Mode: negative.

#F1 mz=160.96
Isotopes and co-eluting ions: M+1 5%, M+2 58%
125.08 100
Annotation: Ion formula probably C6H3Cl2O-. Possibly formed in the source. tR 47.7 min. Energy setting: 35.

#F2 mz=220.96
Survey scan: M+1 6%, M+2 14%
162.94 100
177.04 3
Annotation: Composition C8H5Cl2O3-; not identified further. The selected precursor is its M+2 isotope peak. tR 47.6 min. Energy setting: 35.

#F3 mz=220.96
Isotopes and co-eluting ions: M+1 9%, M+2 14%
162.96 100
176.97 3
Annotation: Composition C8H5Cl2O3-; not identified further. The selected precursor is its M+2 isotope peak. tR 47.8 min. Energy setting: 35.

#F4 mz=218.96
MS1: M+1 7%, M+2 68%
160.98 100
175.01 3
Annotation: Ion formula probably C8H5Cl2O3-. This scan alone may not settle the call. tR 47.7 min. Energy setting: 35.

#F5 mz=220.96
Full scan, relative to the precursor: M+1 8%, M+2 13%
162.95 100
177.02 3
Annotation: Composition C8H5Cl2O3-; not identified further. The selected precursor is its M+2 isotope peak. tR 47.6 min. Energy setting: 35.

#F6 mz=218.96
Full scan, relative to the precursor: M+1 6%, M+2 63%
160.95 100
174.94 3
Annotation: Ion formula probably C8H5Cl2O3-. tR 47.7 min. Energy setting: 35.

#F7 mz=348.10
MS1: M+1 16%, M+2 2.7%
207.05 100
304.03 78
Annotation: Tentatively Ampicillin, CC1(C)SC2C(NC(=O)C(N)c3ccccc3)C(=O)N2C1C(=O)O or a related isomer (C16H19N3O4S, [M-H]-). This scan alone may not settle the call. tR 47.6 min. Energy setting: 35.
Ranked candidates for C16H19N3O4S [M-H]-: Ampicillin, CC1(C)SC2C(NC(=O)C(N)c3ccccc3)C(=O)N2C1C(=O)O, p=0.54 | Penicillin T, CC1(C)SC2C(NC(=O)Cc3ccc(N)cc3)C(=O)N2C1C(=O)O, p=0.04 | not listed, p=0.42

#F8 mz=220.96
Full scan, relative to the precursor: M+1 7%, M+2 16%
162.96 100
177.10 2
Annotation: Composition C8H5Cl2O3-; not identified further. The selected precursor is its M+2 isotope peak. tR 47.8 min. Energy setting: 35.

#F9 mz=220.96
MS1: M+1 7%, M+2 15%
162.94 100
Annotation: Composition C8H5Cl2O3-; not identified further. The selected precursor is its M+2 isotope peak. tR 47.6 min. Energy setting: 35.

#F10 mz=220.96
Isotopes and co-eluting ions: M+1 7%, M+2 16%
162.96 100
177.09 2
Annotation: Composition C8H5Cl2O3-; not identified further. The selected precursor is its M+2 isotope peak. tR 47.7 min. Energy setting: 35.

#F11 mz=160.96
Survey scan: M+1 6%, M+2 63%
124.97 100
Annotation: Ion formula probably C6H3Cl2O-. Possibly formed in the source. tR 47.6 min. Energy setting: 35.

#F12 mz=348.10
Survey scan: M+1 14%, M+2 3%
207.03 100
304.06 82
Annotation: Tentatively Ampicillin, CC1(C)SC2C(NC(=O)C(N)c3ccccc3)C(=O)N2C1C(=O)O or a related isomer (C16H19N3O4S, [M-H]-). This scan alone may not settle the call. tR 47.7 min. Energy setting: 35.
Ranked candidates for C16H19N3O4S [M-H]-: Ampicillin, CC1(C)SC2C(NC(=O)C(N)c3ccccc3)C(=O)N2C1C(=O)O, p=0.54 | Penicillin T, CC1(C)SC2C(NC(=O)Cc3ccc(N)cc3)C(=O)N2C1C(=O)O, p=0.04 | not listed, p=0.42

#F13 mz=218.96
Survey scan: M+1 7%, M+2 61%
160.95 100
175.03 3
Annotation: Ion formula probably C8H5Cl2O3-. tR 47.7 min. Energy setting: 35.

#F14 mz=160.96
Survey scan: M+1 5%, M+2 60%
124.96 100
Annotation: Ion formula probably C6H3Cl2O-. Possibly formed in the source. tR 47.7 min. Energy setting: 35.

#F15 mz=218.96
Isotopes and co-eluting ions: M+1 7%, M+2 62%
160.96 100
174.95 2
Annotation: [M-H]- of C8H6Cl2O3; best candidate, uncertain: 2,4-Dichlorophenoxyacetic acid, O=C(O)COc1ccc(Cl)cc1Cl. tR 47.7 min. Energy setting: 35.

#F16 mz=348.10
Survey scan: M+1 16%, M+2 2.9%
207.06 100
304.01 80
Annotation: Tentatively Ampicillin, CC1(C)SC2C(NC(=O)C(N)c3ccccc3)C(=O)N2C1C(=O)O or a related isomer (C16H19N3O4S, [M-H]-). This scan alone may not settle the call. tR 47.8 min. Energy setting: 35.
Ranked candidates for C16H19N3O4S [M-H]-: Ampicillin, CC1(C)SC2C(NC(=O)C(N)c3ccccc3)C(=O)N2C1C(=O)O, p=0.68 | Penicillin T, CC1(C)SC2C(NC(=O)Cc3ccc(N)cc3)C(=O)N2C1C(=O)O, p=0.03 | not listed, p=0.29

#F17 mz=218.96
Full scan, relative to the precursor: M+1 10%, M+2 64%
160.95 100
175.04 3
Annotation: Ion formula probably C8H5Cl2O3-. tR 47.6 min. Energy setting: 35.

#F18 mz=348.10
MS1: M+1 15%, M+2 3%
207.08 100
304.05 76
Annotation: Tentatively Ampicillin, CC1(C)SC2C(NC(=O)C(N)c3ccccc3)C(=O)N2C1C(=O)O or a related isomer (C16H19N3O4S, [M-H]-). This scan alone may not settle the call. tR 47.6 min. Energy setting: 35.
Ranked candidates for C16H19N3O4S [M-H]-: Ampicillin, CC1(C)SC2C(NC(=O)C(N)c3ccccc3)C(=O)N2C1C(=O)O, p=0.54 | Penicillin T, CC1(C)SC2C(NC(=O)Cc3ccc(N)cc3)C(=O)N2C1C(=O)O, p=0.04 | not listed, p=0.42

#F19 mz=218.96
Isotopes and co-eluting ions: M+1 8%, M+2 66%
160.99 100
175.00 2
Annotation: Ion formula probably C8H5Cl2O3-. This scan alone may not settle the call. tR 47.6 min. Energy setting: 35.

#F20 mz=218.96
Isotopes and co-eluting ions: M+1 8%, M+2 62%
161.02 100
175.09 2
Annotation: Composition C8H5Cl2O3-; not identified further. This scan alone may not settle the call. tR 47.8 min. Energy setting: 35.

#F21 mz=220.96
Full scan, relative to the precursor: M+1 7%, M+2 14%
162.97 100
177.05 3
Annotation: Composition C8H5Cl2O3-; not identified further. The selected precursor is its M+2 isotope peak. tR 47.6 min. Energy setting: 35.

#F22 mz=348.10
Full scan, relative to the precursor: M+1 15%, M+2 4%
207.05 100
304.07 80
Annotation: Tentatively Ampicillin, CC1(C)SC2C(NC(=O)C(N)c3ccccc3)C(=O)N2C1C(=O)O or a related isomer (C16H19N3O4S, [M-H]-). This scan alone may not settle the call. tR 47.5 min. Energy setting: 35.
Ranked candidates for C16H19N3O4S [M-H]-: Ampicillin, CC1(C)SC2C(NC(=O)C(N)c3ccccc3)C(=O)N2C1C(=O)O, p=0.54 | Penicillin T, CC1(C)SC2C(NC(=O)Cc3ccc(N)cc3)C(=O)N2C1C(=O)O, p=0.04 | not listed, p=0.42

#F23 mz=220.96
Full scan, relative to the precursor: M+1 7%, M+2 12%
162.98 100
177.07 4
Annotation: Ion formula probably C8H5Cl2O3-. The selected precursor is its M+2 isotope peak. tR 47.7 min. Energy setting: 35.

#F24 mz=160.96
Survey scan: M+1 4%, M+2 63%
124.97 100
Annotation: Ion formula probably C6H3Cl2O-. Possibly formed in the source. tR 47.7 min. Energy setting: 35.

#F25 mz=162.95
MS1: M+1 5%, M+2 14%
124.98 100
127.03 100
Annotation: Reads as inorganic or metal-containing ion. This scan alone may not settle the call. tR 47.8 min. Energy setting: 35.

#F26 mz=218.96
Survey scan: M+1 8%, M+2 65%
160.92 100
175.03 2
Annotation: Ion formula probably C8H5Cl2O3-. This scan alone may not settle the call. tR 47.6 min. Energy setting: 35.

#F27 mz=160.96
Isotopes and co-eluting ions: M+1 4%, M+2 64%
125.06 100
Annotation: Composition C6H3Cl2O-; not identified further. Possibly formed in the source. tR 47.8 min. Energy setting: 35.

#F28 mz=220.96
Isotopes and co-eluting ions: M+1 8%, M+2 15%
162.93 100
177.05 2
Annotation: Composition C8H5Cl2O3-; not identified further. The selected precursor is its M+2 isotope peak. tR 47.7 min. Energy setting: 35.

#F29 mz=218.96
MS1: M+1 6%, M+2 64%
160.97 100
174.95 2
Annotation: Ion formula probably C8H5Cl2O3-. tR 47.8 min. Energy setting: 35.

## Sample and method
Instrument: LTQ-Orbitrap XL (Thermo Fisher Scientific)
Sample metadata: blank or medium control
Title: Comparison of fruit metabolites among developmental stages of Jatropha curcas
